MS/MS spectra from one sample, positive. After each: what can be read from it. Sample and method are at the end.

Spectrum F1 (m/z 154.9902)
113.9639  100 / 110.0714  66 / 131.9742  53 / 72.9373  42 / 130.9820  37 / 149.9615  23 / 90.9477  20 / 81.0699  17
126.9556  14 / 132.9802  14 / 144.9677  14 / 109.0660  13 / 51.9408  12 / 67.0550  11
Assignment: Likely iron adduct ion: FeC4H7N2O+. It comes off at 1.0 min.

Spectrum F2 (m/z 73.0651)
55.0548  100 C4H7+ (H2O lost) / 73.0651  30 C4H9O+ precursor / 56.0500  11 / 57.0578  7 / 56.0581  6 / 59.5216  5 / 71.0294  5 / 57.0340  4 C3H5O+ (CH4 lost)
Assignment: Ion C4H9O+, likely [M+H]+ of C4H8O; structure open. It comes off at 0.8 min.
Chance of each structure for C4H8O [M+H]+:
- 2-methylpropanal, CC(C)C=O (0.39)
- Butanone, CCC(C)=O (0.11)
- none of these (0.50)

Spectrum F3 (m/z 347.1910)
86.0965  100 C5H12N+ / 217.0821  74 C8H13N2O5+ / 189.0874  73 C7H13N2O4+ / 171.0767  53 C7H11N2O3+ / 74.0603  52 C3H8NO+ / 72.0811  45 C4H10N+ / 132.1023  41 C6H14NO2+ / 129.0677  29
201.1266  24 C12H15N3+• / 216.1006  23 / 154.0512  17 / 60.0451  12 C2H6NO+ / 126.0561  10 C6H8NO2+ / 70.0658  10 C4H8N+
Assignment: Ion C14H27N4O6+, likely [M+H]+ of C14H26N4O6; structure open. It comes off at 1.0 min.

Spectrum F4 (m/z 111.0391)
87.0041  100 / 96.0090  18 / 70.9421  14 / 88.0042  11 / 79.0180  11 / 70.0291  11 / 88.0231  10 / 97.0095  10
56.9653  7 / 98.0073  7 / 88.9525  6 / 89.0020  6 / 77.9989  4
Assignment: No formula scored well. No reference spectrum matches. It comes off at 0.9 min.

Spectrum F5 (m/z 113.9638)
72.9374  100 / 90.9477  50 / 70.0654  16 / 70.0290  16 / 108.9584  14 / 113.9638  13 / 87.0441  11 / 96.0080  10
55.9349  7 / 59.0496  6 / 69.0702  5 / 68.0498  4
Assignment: Likely iron adduct ion: FeC2H4NO+. It comes off at 0.9 min.

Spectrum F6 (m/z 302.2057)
86.0966  100 C5H12N+ / 159.1129  80 C7H15N2O2+ / 72.0811  59 C4H10N+ / 102.0915  59 C5H12NO+ / 185.1651  47 C10H21N2O+ / 302.2013  29 / 187.1081  23 C8H15N2O3+ / 123.1171  17 C9H15+
213.1600  16 C11H21N2O2+ (C3H7NO2 lost) / 116.0708  15 C5H10NO2+ / 189.1238  11 C8H17N2O3+ / 87.0553  9 C3H7N2O+ / 70.0655  9 C4H8N+ / 132.1038  7
Assignment: [M+H]+ of C14H27N3O4; a weak lead is Val-Ala-Ile, CCC(C)C(NC(=O)C(C)NC(=O)C(N)C(C)C)C(=O)O or something close to it. Class: Polypeptides. It comes off at 0.9 min.

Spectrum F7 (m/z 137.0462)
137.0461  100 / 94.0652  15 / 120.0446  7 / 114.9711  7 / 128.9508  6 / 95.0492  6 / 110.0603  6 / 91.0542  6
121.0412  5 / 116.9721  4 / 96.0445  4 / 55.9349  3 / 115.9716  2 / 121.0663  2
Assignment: Ion C5H5N4O+, likely [M+H]+ of C5H4N4O; structure open. It comes off at 0.9 min.

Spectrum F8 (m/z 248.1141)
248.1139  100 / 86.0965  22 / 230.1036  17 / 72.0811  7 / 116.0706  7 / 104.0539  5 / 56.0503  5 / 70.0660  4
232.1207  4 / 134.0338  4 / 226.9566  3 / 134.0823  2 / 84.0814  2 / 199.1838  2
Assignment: Ion C11H14N5O2+, likely [M+H]+ of C11H13N5O2; structure open. It comes off at 0.9 min.

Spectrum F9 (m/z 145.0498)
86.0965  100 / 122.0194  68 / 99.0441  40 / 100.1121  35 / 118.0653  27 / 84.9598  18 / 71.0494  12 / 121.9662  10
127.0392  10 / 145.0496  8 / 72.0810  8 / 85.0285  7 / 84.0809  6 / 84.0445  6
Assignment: Losses from the precursor: CH2O2 to 99.0441, C2H2O3 to 71.0494. By mass alone: 85.0285 C4H5O2+, 84.0445 C4H6NO+. No formula scored well. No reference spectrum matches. It comes off at 1.0 min.

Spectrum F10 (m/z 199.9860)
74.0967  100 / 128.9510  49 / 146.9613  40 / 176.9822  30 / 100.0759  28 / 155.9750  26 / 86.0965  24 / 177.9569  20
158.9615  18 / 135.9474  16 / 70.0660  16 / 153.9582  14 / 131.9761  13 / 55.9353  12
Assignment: Likely inorganic or metal-containing ion. This scan alone may not settle the call. It comes off at 0.9 min.

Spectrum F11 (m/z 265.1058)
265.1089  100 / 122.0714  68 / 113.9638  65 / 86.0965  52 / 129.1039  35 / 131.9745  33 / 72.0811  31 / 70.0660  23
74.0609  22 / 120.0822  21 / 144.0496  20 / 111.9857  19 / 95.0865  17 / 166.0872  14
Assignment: By mass alone: 95.0865 C7H11+, 86.0965 C5H12N+, 74.0609 C3H8NO+, 72.0811 C4H10N+, 70.0660 C4H8N+. No formula scored well. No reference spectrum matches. It comes off at 1.0 min.

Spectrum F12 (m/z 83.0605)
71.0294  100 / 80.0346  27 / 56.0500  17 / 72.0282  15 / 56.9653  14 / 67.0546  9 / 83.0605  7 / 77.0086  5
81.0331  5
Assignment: The ion is C4H7N2+. May be an in-source fragment. Some main peaks are unassigned, so the spectrum may be mixed. It comes off at 0.8 min.

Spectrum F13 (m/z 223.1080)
120.0809  100 C8H10N+ / 166.0863  58 C9H12NO2+ (C2H3NO lost) / 155.9748  19 / 177.1023  18 C10H13N2O+ (CH2O2 lost) / 200.9726  16 / 177.9564  13 / 121.0842  9 / 167.0899  7
156.9833  7 / 174.9955  4 / 119.0507  4
Assignment: Likely Glycyl-phenylalanine, NCC(=O)NC(Cc1ccccc1)C(=O)O or a close isomer (C11H14N2O3, [M+H]+). It comes off at 1.0 min.
Chance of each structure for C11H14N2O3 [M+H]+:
- Glycyl-phenylalanine, NCC(=O)NC(Cc1ccccc1)C(=O)O (0.87)
- none of these (0.13)

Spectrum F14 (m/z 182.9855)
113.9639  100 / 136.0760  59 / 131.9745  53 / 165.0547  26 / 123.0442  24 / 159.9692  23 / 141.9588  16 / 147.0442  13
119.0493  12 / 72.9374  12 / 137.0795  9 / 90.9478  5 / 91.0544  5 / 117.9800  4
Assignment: Likely iron adduct ion: FeC5H7N2O2+. It comes off at 0.9 min.

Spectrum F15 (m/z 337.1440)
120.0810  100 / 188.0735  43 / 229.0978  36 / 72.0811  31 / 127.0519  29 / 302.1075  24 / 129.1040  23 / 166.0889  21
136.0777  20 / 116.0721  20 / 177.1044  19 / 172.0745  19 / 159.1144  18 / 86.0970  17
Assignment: Losses from the precursor: H2O + NH3 to 302.1075. By mass alone: 120.0810 C8H10N+, 86.0970 C5H12N+, 72.0811 C4H10N+. No formula scored well. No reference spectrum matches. It comes off at 1.0 min.

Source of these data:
Source: Mus musculus
MS platform: Q-Exactive
Preparation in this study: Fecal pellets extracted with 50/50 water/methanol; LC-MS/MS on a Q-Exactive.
Dose: 8 weeks
Genotype: LDLR knockout
Cage: 3
Time: collection 2
Medium: high-fat diet
Treatment: room air control
Latitude and longitude as deposited: 32.84 N, 117.26 W
Setting: On counter
Extract: 50/50 water/methanol
Material: feces
Project: Mouse Fecal Metabolites
